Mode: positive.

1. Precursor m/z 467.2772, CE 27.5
strong (>30%): 57.071 [C4H9+] 71.086 [C5H11+] 98.985 [H4O4P+] 155.010 [C3H8O5P+] 313.274 [C19H37O3+]
medium (5-30%): 55.055 [C4H7+] 57.034 [C3H5O+] 67.055 [C5H7+] 69.071 [C5H9+] 81.071 [C6H9+] 83.086 [C6H11+] 85.102 [C6H13+] 95.086 [C7H11+] 109.102 [C8H13+] 173.118 [C9H17O3+] 239.237 [C16H31O+] 449.265
weak (<5%): 79.055 89.061 91.055 93.070 97.066 97.102 [C7H13+] 123.117 [C9H15+] 126.891 137.000 141.838 165.164 211.037 229.048 314.276 393.236
Interpretation: Tentative composition C22H44O8P+. Likely class: Glycerophospholipids. (p = 0.68).

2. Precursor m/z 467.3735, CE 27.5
strong (>30%): 57.071 [C4H9+] 67.055 [C5H7+] 109.102 [C8H13+] 467.374 [precursor]
medium (5-30%): 55.055 [C4H7+] 69.071 [C5H9+] 71.086 [C5H11+] 81.071 [C6H9+] 83.086 [C6H11+] 85.102 [C6H13+] 91.055 [C7H7+] 95.086 [C7H11+] 97.102 [C7H13+] 119.086 [C9H11+] 123.117 [C9H15+] 155.107 [C9H15O2+] 173.118 [C9H17O3+] 239.237 [C16H31O+]
weak (<5%): 57.034 59.050 65.039 71.050 79.055 85.066 93.071 99.117 107.086 111.081 137.097 137.133
Interpretation: Tentative composition C28H51O5+. (p = 0.81).

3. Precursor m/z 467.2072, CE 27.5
strong (>30%): 139.039 [C7H7O3+]
medium (5-30%): 55.055 [C4H7+] 67.055 [C5H7+] 69.071 [C5H9+] 72.082 79.055 [C6H7+] 81.071 [C6H9+] 91.055 [C7H7+] 93.071 [C7H9+] 95.086 [C7H11+] 97.066 [C6H9O+] 105.071 [C8H9+] 107.086 [C8H11+] 111.045 [C6H7O2+] 114.103 123.044 [C7H7O2+] 151.039 [C8H7O3+] 161.060 [C10H9O2+] 163.039 [C9H7O3+] 189.091 [C12H13O2+] 201.091 [C13H13O2+] 219.102 [C13H15O3+] 299.163
weak (<5%): 69.034 81.034 83.050 [C5H7O+] 85.029 [C4H5O2+] 95.050 97.076 109.065 [C7H9O+] 109.102 [C8H13+] 119.086 [C9H11+] 125.060 176.047 203.107 [C13H15O2+] 449.196
Interpretation: Tentative composition C27H31O7+. (p = 0.59).

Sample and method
Source given for the study: Saraca dives
Instrument: Q Exactive
Project: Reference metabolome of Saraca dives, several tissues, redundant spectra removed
